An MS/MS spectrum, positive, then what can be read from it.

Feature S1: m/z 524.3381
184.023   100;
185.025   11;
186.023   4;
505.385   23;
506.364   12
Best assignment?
Ion formula C25H51NO8P+; adduct and structure open. This scan alone may not settle the call. Observed at 459 s.

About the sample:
Source: Homo sapiens
Instrument: LTQ Orbitrap Velos
Preparation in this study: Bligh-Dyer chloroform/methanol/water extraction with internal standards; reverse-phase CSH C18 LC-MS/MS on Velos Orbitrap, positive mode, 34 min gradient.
This injection: material: cells; strain: HEK293T; treatment: viral protein E plasmid; time: 48 h
Title: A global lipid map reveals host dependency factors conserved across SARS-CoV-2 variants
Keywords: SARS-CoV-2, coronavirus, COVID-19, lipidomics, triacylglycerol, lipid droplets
